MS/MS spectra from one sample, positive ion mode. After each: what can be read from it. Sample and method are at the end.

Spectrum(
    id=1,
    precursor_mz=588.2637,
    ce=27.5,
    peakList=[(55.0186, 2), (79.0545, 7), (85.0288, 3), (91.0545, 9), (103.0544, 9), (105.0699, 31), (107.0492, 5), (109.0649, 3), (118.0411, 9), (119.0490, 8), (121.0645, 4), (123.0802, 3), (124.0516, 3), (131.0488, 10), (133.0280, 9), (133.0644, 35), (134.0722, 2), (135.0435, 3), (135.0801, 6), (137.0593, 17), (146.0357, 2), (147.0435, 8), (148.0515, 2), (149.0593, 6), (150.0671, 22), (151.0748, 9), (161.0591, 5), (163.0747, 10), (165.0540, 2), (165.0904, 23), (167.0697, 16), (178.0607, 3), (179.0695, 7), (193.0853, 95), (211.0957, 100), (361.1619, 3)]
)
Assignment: Fragment formulas: 211.0957 C11H15O4+, 193.0853 C11H13O3+. Tentatively COc1cc(C(O)C(CO)Oc2c(OC)cc(CCCO)cc2OC)ccc1OC1OC(CO)C(O)C(O)C1O or a related isomer (C27H38O13, [M+NH4]+). Likely class: Lignan glycosides. (p = 0.52).

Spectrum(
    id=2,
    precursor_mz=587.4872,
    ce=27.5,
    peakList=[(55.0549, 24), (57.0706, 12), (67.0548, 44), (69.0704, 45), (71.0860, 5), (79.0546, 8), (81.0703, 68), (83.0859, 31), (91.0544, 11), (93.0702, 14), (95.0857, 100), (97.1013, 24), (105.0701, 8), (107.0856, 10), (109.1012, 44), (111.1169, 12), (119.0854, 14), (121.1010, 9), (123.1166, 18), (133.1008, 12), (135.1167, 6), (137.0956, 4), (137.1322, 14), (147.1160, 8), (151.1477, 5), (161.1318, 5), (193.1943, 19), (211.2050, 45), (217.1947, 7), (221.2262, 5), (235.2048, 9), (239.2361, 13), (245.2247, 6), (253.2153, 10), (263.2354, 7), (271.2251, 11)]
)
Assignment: Small ions: 123.1166 C9H15+, 119.0854 C9H11+, 109.1012 C8H13+, 97.1013 C7H13+, 95.0857 C7H11+, 93.0702 C7H9+, 83.0859 C6H11+, 81.0703 C6H9+. Formula: undetermined. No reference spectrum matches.

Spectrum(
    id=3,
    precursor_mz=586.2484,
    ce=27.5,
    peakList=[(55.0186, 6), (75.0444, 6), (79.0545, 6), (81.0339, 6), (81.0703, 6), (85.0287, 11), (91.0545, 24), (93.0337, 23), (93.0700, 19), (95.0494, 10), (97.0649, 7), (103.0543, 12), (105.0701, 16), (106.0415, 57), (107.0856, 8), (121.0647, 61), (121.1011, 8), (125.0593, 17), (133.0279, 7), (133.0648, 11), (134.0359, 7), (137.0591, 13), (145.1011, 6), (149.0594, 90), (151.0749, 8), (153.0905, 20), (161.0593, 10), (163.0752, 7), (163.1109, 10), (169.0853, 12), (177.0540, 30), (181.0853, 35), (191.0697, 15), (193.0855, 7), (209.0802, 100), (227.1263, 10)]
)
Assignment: Small ions: 125.0593 C7H9O2+, 121.0647 C8H9O+, 105.0701 C8H9+, 103.0543 C8H7+, 93.0700 C7H9+, 93.0337 C6H5O+, 91.0545 C7H7+, 85.0287 C4H5O2+. Formula candidates: C27H40NO13+ (97% of fragment height). Top candidate: [M+NH4]+ of C27H36O13. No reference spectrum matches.

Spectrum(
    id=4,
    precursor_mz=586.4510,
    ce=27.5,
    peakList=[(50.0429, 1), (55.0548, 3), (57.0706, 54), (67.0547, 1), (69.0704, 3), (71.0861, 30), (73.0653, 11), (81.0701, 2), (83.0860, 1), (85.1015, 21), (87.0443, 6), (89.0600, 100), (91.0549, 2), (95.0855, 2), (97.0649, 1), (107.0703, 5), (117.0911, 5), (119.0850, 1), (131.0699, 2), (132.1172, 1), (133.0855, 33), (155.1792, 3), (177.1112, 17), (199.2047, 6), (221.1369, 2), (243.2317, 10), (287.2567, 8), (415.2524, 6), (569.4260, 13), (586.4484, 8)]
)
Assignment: Neutral losses: NH3 to 569.4260. Fragments: 133.0855 C6H13O3+, 89.0600 C4H9O2+, 71.0861 C5H11+, 57.0706 C4H9+. Tentatively CCCCCCCCCCCOCCOCCOCCOCCOCCOCCOCCOCCOCCO or a related isomer (C29H60O10, [M+NH4]+). Likely class: Organooxygen compounds. (p = 0.61).
Chance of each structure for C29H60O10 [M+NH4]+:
CCCCCCCCCCCOCCOCCOCCOCCOCCOCCOCCOCCOCCO: 61%
none of these: 39%

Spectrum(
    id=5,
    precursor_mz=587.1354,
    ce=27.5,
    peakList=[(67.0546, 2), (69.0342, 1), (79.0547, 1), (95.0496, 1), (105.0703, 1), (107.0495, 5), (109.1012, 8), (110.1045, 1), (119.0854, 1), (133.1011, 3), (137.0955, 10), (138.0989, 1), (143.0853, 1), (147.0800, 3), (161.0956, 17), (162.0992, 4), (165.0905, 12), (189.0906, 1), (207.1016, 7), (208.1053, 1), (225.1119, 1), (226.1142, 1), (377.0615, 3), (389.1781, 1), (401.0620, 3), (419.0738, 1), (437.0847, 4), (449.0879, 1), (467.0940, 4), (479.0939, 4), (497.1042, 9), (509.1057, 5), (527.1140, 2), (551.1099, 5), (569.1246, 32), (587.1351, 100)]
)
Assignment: Neutral losses: H2O to 569.1246. Ion C26H28NaO14+, likely [M+Na]+ of C26H28O14; structure open. (p = 0.99).
Chance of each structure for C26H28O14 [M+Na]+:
Apigenin 6-C-glucoside 8-C-arabinoside, O=c1cc(-c2ccc(O)cc2)oc2c(C3OC(CO)C(O)C3O)c(O)c(C3OC(CO)C(O)C(O)C3O)c(O)c12: 8%
Isoschaftoside, O=c1cc(-c2ccc(O)cc2)oc2c(C3OC(CO)C(O)C(O)C3O)c(O)c(C3OCC(O)C(O)C3O)c(O)c12: 7%
Schaftoside, O=c1cc(-c2ccc(O)cc2)oc2c(C3OCC(O)C(O)C3O)c(O)c(C3OC(CO)C(O)C(O)C3O)c(O)c12: 6%
O=c1c(C2OCC(O)C(O)C2O)c(-c2ccc(O)cc2)oc2cc(O)c(C3OC(CO)C(O)C(O)C3O)c(O)c12: 4%
none of these: 75%

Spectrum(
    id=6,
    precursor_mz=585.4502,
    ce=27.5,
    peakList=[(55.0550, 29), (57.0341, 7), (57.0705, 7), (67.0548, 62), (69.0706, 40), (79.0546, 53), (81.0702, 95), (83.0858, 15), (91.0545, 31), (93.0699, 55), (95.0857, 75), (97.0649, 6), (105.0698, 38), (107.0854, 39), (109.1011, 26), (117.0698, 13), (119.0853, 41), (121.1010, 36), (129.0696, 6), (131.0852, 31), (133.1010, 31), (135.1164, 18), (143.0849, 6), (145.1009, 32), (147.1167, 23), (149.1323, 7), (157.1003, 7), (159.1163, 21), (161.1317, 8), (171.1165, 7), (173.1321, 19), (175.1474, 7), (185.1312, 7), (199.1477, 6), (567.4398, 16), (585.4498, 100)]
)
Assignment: Neutral losses: H2O to 567.4398. Ion formula probably C37H61O5+.

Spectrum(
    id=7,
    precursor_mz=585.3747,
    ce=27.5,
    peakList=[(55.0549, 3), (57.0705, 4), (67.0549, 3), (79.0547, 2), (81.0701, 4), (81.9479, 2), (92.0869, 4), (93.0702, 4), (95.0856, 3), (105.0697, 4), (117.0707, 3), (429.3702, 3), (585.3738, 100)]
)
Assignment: Ion formula probably C33H54NaO7+. (p = 0.61).

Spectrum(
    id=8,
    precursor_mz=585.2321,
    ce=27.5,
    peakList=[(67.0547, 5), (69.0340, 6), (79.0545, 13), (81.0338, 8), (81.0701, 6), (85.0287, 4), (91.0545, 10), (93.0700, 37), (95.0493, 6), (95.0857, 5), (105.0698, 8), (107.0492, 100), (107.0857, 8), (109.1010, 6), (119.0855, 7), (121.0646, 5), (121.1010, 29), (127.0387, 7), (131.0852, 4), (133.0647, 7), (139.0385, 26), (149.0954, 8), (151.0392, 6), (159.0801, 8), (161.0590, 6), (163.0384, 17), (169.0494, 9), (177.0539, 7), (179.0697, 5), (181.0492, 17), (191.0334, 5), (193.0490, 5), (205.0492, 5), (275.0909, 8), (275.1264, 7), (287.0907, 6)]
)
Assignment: Ion formula probably C31H37O11+. (p = 0.83).

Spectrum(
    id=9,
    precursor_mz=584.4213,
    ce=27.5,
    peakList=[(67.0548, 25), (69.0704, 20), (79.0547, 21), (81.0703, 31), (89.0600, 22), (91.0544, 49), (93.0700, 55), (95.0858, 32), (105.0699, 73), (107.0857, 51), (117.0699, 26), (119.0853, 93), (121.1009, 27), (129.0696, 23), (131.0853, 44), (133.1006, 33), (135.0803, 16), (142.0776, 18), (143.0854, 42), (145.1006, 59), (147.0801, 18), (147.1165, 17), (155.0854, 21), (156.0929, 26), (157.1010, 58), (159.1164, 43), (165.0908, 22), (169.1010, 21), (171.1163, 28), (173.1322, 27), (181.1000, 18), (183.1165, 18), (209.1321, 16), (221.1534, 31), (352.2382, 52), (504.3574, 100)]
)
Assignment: Small ions: 157.1010 C12H13+, 145.1006 C11H13+, 131.0853 C10H11+, 119.0853 C9H11+, 107.0857 C8H11+, 105.0699 C8H9+, 93.0700 C7H9+, 91.0544 C7H7+. Formula: undetermined. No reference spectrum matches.

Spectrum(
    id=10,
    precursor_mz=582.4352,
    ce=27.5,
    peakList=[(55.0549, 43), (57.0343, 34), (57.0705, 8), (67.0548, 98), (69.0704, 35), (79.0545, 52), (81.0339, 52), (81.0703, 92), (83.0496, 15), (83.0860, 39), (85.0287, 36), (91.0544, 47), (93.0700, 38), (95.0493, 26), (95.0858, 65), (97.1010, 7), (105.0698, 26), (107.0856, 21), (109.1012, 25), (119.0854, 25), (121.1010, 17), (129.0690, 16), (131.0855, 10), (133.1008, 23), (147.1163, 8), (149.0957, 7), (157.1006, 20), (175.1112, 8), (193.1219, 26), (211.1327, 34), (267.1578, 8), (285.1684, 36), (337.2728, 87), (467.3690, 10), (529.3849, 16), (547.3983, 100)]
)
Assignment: Neutral losses: H2O + NH3 to 547.3983. Ion formula probably C33H60NO7+.

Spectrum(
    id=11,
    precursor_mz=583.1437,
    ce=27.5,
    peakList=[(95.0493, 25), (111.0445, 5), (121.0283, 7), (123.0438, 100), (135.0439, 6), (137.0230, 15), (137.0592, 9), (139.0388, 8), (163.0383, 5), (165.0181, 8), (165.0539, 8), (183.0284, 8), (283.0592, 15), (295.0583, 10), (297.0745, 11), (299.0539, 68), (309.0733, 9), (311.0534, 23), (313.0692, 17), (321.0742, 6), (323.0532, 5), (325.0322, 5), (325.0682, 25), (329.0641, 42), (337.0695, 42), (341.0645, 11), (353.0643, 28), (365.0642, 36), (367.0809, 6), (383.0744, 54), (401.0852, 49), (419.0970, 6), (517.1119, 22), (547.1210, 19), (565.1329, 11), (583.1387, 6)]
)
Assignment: Neutral losses: H2O to 565.1329. Ion formula probably C29H27O13+. (p = 0.83).

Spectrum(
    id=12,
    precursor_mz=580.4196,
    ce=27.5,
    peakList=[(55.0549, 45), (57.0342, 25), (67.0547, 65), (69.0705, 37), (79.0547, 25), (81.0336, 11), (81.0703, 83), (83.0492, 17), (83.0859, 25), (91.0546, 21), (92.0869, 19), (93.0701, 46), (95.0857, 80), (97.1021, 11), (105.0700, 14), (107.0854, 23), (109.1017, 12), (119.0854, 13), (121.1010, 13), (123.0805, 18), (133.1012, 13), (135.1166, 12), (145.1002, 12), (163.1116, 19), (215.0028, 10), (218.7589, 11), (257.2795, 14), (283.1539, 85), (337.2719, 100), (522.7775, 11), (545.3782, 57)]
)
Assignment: Fragments: 283.1539 C15H23O5+, 95.0857 C7H11+, 81.0703 C6H9+. The ion is C33H58NO7+. (p = 0.99).

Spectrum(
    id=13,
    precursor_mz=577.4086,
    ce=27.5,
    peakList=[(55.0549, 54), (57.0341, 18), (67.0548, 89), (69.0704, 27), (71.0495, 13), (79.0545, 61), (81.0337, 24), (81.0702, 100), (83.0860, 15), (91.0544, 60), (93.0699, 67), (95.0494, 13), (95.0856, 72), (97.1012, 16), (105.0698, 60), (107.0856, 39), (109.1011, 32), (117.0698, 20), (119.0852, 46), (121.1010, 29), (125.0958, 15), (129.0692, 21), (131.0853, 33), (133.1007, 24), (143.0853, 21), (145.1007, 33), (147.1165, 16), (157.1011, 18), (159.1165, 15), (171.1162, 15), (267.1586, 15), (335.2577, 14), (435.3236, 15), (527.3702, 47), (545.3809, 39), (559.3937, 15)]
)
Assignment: Fragment formulas: 95.0856 C7H11+, 93.0699 C7H9+, 91.0544 C7H7+, 81.0702 C6H9+, 79.0545 C6H7+, 67.0548 C5H7+. Ion C34H57O7+, likely [M+H]+ of C34H56O7; structure open. (p = 0.76).

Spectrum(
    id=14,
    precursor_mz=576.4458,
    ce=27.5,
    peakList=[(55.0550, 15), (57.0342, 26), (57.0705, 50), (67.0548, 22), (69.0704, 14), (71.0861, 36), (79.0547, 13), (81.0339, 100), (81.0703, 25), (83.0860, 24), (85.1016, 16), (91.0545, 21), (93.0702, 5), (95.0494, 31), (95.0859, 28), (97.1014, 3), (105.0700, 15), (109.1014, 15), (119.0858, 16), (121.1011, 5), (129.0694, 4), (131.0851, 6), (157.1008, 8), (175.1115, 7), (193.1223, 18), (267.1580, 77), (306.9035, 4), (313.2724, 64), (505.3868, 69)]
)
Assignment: Main product ions: 267.1580 C15H23O4+, 81.0339 C5H5O+. Ion formula probably C31H62NO8+.

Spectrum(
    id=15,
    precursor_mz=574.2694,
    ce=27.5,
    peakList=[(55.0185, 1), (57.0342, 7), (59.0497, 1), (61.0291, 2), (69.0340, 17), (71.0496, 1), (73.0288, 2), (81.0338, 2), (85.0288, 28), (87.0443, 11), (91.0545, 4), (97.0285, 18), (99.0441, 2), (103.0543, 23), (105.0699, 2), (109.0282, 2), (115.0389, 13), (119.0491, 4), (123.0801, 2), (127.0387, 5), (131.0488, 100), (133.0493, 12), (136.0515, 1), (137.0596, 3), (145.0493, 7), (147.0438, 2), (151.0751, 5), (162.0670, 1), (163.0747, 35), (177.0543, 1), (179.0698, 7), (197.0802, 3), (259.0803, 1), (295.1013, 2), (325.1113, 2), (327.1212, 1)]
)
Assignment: Peaks explained: 163.0747 C10H11O2+, 131.0488 C9H7O+, 103.0543 C8H7+, 85.0288 C4H5O2+. Ion formula probably C23H44NO15+. (p = 0.79).

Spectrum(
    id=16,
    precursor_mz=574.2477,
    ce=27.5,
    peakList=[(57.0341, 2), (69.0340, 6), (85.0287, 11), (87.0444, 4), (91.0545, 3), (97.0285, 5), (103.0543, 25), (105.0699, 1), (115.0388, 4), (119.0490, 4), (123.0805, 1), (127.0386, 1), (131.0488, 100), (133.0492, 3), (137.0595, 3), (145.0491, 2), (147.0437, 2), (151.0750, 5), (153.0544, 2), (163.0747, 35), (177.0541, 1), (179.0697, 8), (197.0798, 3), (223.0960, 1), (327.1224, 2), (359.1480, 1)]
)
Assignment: Formula candidates: C26H40NO13+ (87% of fragment height). Top candidate: [M+NH4]+ of C26H36O13. Assuming C26H40NO13+: peaks explained: 163.0747 C10H11O2+, 131.0488 C9H7O+, 103.0543 C8H7+. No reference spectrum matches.

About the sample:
Organism listed for the study: Nerium oleander
Mass spectrometer: Q Exactive
Dataset: Reference metabolome of Nerium oleander, several tissues, redundant spectra removed
